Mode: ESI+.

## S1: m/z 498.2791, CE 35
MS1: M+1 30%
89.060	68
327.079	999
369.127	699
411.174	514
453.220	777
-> Mass differences fit C2H7N to 453.220. Low-mass fragments fit 89.060 C4H9O2+. No formula scored well. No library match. Retention 3.0 min.

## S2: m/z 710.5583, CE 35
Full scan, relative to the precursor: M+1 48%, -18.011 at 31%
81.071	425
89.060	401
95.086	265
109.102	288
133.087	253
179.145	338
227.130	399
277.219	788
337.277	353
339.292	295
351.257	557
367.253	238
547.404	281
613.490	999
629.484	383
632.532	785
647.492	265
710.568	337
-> Tentative composition C41H76NO8+. A better scan would help confirm this. Confidence 0.70. Retention 3.0 min.
Peaks: 81.071: C6H9+; 95.086: C7H11+; 109.102: C8H13+; 227.130: C15H17NO+•; 337.277: C24H35N+•; 339.292: C24H37N+•; 351.257: C24H33NO+•; 367.253: C24H33NO2+•

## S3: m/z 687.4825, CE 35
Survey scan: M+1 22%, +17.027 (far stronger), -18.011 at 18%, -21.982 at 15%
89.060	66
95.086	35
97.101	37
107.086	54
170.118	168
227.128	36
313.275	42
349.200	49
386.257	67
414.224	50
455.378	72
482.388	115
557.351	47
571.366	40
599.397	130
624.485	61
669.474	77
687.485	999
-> Low-mass fragments fit 170.118 C9H16NO2+, 107.086 C8H11+, 97.101 C7H13+, 95.086 C7H11+, 89.060 C4H9O2+. Commonly read as 89.060 (polyethylene glycol unit), though other structures fit. No formula scored well. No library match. Retention 3.0 min.

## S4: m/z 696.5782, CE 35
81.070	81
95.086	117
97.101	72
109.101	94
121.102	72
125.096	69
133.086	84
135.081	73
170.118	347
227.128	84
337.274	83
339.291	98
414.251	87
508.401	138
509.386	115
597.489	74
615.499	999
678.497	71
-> Tentative composition C41H78NO7+. Confidence 0.54. The spectrum may be mixed. Retention 3.0 min.
Peaks: 81.070: C6H9+; 95.086: C7H11+; 97.101: C7H13+; 109.101: C8H13+; 125.096: C8H13O+; 135.081: C9H11O+; 170.118: C9H16NO2+; 227.128: C12H19O4+; 337.274: C21H37O3+; 339.291: C21H39O3+; 414.251: C21H36NO7+; 508.401: C30H54NO5+; 509.386: C30H53O6+; 597.489: C39H65O4+ (C2H13NO3 lost); 615.499: C39H67O5+ (C2H11NO2 lost)

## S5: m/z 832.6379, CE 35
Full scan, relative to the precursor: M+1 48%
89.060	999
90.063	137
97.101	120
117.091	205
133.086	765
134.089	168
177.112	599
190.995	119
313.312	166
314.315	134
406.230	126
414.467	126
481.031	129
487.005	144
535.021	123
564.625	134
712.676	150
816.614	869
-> [M+NH4]+ of C42H86O14; a weak lead is CCCCCCCCCCCCCCCCOCCOCCOCCOCCOCCOCCOCCOCCOCCOCCOCCOCCOCCO or something close to it. Class: Organooxygen compounds. Confidence 0.54. Retention 3.0 min.
Chance of each structure for C42H86O14 [M+NH4]+: CCCCCCCCCCCCCCCCOCCOCCOCCOCCOCCOCCOCCOCCOCCOCCOCCOCCOCCO (54%); not listed (46%)
Peaks: 89.060: C4H9O2+; 97.101: C7H13+; 117.091: C6H13O2+; 133.086: C6H13O3+; 177.112: C8H17O4+; 313.312: C20H41O2+

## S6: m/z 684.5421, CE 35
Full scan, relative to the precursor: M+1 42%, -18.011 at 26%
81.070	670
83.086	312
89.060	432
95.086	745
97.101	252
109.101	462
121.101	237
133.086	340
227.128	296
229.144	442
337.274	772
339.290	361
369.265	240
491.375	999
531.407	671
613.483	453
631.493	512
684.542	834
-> Tentative composition C39H74NO8+. Confidence 0.65. Retention 3.0 min.
Peaks: 81.070: C6H9+; 83.086: C6H11+; 95.086: C7H11+; 97.101: C7H13+; 109.101: C8H13+; 227.128: C12H19O4+; 229.144: C12H21O4+; 337.274: C21H37O3+; 339.290: C21H39O3+; 369.265: C21H37O5+; 613.483: C39H65O5+ (H9NO3 lost); 631.493: C39H67O6+ (2 H2O + NH3 lost); 684.542: C39H74NO8+ (precursor)

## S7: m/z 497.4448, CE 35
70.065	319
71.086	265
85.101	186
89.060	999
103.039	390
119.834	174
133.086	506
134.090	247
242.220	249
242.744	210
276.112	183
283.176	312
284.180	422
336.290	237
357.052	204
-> Low-mass fragments fit 133.086 C6H13O3+, 103.039 C4H7O3+, 89.060 C4H9O2+, 85.101 C6H13+, 71.086 C5H11+, 70.065 C4H8N+. Commonly read as 133.086 (polyethylene glycol unit), 89.060 (polyethylene glycol unit), 70.065 (proline immonium), though other structures fit. No formula scored well. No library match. Retention 3.0 min.

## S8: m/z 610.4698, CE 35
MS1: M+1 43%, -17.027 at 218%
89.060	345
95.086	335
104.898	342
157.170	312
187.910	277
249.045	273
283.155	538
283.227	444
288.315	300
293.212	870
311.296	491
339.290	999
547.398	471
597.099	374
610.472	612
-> Tentative composition C32H66NO9+. The selected precursor is its M+2 isotope peak. Retention 3.0 min.

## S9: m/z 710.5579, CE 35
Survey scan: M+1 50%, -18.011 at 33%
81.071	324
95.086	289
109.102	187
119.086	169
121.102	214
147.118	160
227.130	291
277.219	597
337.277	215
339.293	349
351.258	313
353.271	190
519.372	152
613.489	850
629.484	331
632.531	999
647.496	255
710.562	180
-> Tentative composition C41H76NO8+. A better scan would help confirm this. Confidence 0.69. Retention 3.0 min.
Peaks: 81.071: C6H9+; 95.086: C7H11+; 109.102: C8H13+; 119.086: C9H11+; 147.118: C11H15+; 227.130: C15H17NO+•; 337.277: C24H35N+•; 339.293: C24H37N+•; 351.258: C24H33NO+•; 353.271: C24H35NO+•; 710.562: C41H76NO8+ (precursor)

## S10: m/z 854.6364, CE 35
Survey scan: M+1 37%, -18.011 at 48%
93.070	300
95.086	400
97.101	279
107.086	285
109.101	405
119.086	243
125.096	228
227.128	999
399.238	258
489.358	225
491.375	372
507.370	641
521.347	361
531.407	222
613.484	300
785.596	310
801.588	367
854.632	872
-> Low-mass fragments fit 125.096 C8H13O+, 119.086 C9H11+, 109.101 C8H13+, 107.086 C8H11+, 97.101 C7H13+, 95.086 C7H11+, 93.070 C7H9+. No formula scored well. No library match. Retention 3.1 min.

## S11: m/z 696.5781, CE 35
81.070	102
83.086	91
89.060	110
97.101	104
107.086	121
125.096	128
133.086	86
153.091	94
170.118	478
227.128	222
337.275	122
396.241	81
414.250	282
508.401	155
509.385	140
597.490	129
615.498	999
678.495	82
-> Tentative composition C41H78NO7+. Confidence 0.54. The spectrum may be mixed. Retention 3.1 min.
Peaks: 81.070: C6H9+; 83.086: C6H11+; 97.101: C7H13+; 107.086: C8H11+; 125.096: C8H13O+; 153.091: C9H13O2+; 170.118: C9H16NO2+; 227.128: C12H19O4+; 337.275: C21H37O3+; 414.250: C21H36NO7+; 508.401: C30H54NO5+; 509.385: C30H53O6+; 597.490: C39H65O4+ (C2H13NO3 lost); 615.498: C39H67O5+ (C2H11NO2 lost)

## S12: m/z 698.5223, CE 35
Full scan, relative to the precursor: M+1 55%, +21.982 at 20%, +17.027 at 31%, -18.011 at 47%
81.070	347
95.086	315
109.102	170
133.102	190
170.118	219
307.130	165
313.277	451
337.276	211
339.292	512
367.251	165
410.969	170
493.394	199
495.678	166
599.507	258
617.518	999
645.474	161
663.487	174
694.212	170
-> Low-mass fragments fit 170.118 C9H16NO2+, 95.086 C7H11+, 81.070 C6H9+. No formula scored well. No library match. Retention 3.1 min.

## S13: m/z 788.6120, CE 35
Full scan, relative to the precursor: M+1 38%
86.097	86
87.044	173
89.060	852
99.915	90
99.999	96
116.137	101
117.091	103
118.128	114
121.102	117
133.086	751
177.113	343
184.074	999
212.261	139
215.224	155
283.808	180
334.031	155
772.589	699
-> Low-mass fragments fit 133.086 C6H13O3+, 89.060 C4H9O2+, 87.044 C4H7O2+, 86.097 C5H12N+. Commonly read as 133.086 (polyethylene glycol unit), 89.060 (polyethylene glycol unit), though other structures fit. No formula scored well. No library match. Retention 3.1 min.

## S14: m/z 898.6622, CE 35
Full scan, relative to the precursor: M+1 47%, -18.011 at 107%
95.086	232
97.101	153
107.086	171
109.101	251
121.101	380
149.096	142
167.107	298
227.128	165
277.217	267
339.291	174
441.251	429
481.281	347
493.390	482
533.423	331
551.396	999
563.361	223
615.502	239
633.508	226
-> Low-mass fragments fit 149.096 C10H13O+, 109.101 C8H13+, 107.086 C8H11+, 97.101 C7H13+, 95.086 C7H11+. No formula scored well. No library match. Retention 3.1 min.

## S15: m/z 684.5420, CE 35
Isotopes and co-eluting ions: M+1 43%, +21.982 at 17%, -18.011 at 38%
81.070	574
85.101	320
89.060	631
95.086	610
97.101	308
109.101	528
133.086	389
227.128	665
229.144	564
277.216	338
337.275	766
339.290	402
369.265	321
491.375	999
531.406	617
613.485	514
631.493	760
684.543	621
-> Tentative composition C39H74NO8+. Confidence 0.65. Retention 3.1 min.
Peaks: 81.070: C6H9+; 85.101: C6H13+; 95.086: C7H11+; 97.101: C7H13+; 109.101: C8H13+; 227.128: C12H19O4+; 229.144: C12H21O4+; 277.216: C18H29O2+; 337.275: C21H37O3+; 339.290: C21H39O3+; 369.265: C21H37O5+; 613.485: C39H65O5+ (H9NO3 lost); 631.493: C39H67O6+ (2 H2O + NH3 lost); 684.543: C39H74NO8+ (precursor)

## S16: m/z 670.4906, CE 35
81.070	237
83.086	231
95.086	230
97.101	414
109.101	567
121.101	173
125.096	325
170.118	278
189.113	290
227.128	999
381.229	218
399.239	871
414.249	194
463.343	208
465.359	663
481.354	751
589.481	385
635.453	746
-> Mass differences fit H2O + NH3 to 635.453. Low-mass fragments fit 170.118 C9H16NO2+, 125.096 C8H13O+, 109.101 C8H13+, 97.101 C7H13+, 95.086 C7H11+, 83.086 C6H11+, 81.070 C6H9+. No formula scored well. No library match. Retention 3.1 min.

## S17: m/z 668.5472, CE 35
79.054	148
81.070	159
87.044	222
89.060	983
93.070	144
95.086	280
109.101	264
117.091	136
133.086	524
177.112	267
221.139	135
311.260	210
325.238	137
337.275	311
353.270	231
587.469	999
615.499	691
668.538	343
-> Tentative composition C39H74NO7+. Confidence 0.89. The spectrum may be mixed. Retention 3.1 min.
Peaks: 79.054: C6H7+; 81.070: C6H9+; 87.044: C4H7O2+; 93.070: C7H9+; 95.086: C7H11+; 109.101: C8H13+; 117.091: C6H13O2+; 311.260: C22H33N+•; 325.238: C19H33O4+; 337.275: C21H37O3+; 353.270: C21H37O4+; 587.469: C37H63O5+ (C2H11NO2 lost); 615.499: C39H67O5+ (2 H2O + NH3 lost)

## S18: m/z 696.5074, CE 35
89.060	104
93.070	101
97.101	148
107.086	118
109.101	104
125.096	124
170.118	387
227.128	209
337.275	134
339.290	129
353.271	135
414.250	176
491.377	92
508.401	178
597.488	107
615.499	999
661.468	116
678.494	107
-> Formula candidates: C39H70NO9+, score 0.86. If right, neutral C39H69NO9, [M+H]+. If C39H70NO9+: peaks explained: 678.494 C39H68NO8+, 661.468 C39H65O8+, 508.401 C30H54NO5+, 414.250 C21H36NO7+, 339.290 C21H39O3+, 337.275 C21H37O3+, 227.128 C12H19O4+, 170.118 C9H16NO2+, 125.096 C8H13O+, 109.101 C8H13+, 107.086 C8H11+, 97.101 C7H13+, 93.070 C7H9+. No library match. The spectrum may be mixed. Retention 3.1 min.

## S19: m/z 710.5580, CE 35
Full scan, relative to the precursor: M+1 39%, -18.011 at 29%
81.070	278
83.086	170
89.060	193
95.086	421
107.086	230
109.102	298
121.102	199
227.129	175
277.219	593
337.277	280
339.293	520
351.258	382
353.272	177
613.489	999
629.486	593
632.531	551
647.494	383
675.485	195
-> Tentative composition C41H76NO8+. A better scan would help confirm this. Retention 3.1 min.

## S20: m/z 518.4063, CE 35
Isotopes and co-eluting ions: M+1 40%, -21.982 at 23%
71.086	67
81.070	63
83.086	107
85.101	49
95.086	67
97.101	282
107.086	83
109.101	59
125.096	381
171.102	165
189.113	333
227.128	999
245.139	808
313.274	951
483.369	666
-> Tentative composition C28H56NO7+. Retention 3.1 min.
Peaks: 71.086: C5H11+; 81.070: C6H9+; 83.086: C6H11+; 85.101: C6H13+; 95.086: C7H11+; 97.101: C7H13+; 107.086: C8H11+; 109.101: C8H13+; 125.096: C8H13O+; 171.102: C9H15O3+; 189.113: C9H17O4+; 227.128: C12H19O4+; 245.139: C12H21O5+; 313.274: C19H37O3+; 483.369: C28H51O6+ (H2O + NH3 lost)

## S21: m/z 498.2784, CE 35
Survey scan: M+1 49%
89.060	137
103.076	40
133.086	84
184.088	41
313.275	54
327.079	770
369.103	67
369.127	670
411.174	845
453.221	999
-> Mass differences fit C2H7N to 453.221. Formula candidates: C29H41NO4P+, score 0.69. If C29H41NO4P+: fragments: 453.221 C27H34O4P+, 411.174 C24H28O4P+, 369.127 C21H22O4P+, 327.079 C18H16O4P+. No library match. Retention 3.1 min.

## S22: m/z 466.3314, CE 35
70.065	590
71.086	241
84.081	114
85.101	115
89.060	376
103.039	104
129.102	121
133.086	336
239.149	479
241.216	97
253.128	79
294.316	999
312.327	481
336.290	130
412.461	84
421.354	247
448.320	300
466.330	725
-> Tentatively the lipid LPE O-18:1 (C23H48NO6P, [M+H]+). Confidence 0.60. The spectrum may be mixed. Retention 3.1 min.
Peaks: 70.065: C4H8N+; 71.086: C5H11+; 84.081: C5H10N+; 85.101: C6H13+; 103.039: C4H7O3+; 241.216: C15H29O2+; 294.316: C20H40N+; 312.327: C20H42NO+; 336.290: C21H38NO2+; 448.320: C23H47NO5P+ (H2O lost); 466.330: C23H49NO6P+ (precursor)

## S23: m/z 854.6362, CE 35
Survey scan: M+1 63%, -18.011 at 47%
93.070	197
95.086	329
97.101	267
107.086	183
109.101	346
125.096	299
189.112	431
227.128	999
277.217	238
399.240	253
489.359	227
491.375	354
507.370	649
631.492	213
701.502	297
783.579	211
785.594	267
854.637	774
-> Low-mass fragments fit 125.096 C8H13O+, 109.101 C8H13+, 107.086 C8H11+, 97.101 C7H13+, 95.086 C7H11+, 93.070 C7H9+. No formula scored well. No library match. Retention 3.1 min.

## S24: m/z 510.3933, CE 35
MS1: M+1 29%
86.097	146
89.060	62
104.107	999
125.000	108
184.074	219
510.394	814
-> Likely the lipid LPC O-18:0 (C26H56NO6P, [M+H]+). Confidence 0.76. Retention 3.1 min.
Peaks: 86.097: C5H12N+; 104.107: C5H14NO+; 125.000: C2H6O4P+; 184.074: C5H15NO4P+; 510.394: C26H57NO6P+ (precursor)

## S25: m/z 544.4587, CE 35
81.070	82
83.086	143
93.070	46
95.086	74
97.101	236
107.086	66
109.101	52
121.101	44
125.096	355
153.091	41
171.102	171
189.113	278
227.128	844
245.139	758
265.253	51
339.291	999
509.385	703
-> Formula candidates: C31H62NO6+, score 0.90. If right, neutral C31H58O6, [M+NH4]+. If C31H62NO6+: fragments: 339.291 C21H39O3+, 265.253 C18H33O+, 245.139 C12H21O5+, 227.128 C12H19O4+, 189.113 C9H17O4+, 171.102 C9H15O3+, 153.091 C9H13O2+, 125.096 C8H13O+, 109.101 C8H13+, 107.086 C8H11+, 97.101 C7H13+, 95.086 C7H11+, 93.070 C7H9+, 83.086 C6H11+, 81.070 C6H9+. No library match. The spectrum may be mixed. Retention 3.1 min.

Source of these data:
Sample origin: Homo sapiens
Instrument: Obitrap ID-X Tribrid
Decomposition stage: Fresh
Clinical group: deceased body donor
Material: tibial bone
Time: 2-10 days (fresh, pre-placement)
Method: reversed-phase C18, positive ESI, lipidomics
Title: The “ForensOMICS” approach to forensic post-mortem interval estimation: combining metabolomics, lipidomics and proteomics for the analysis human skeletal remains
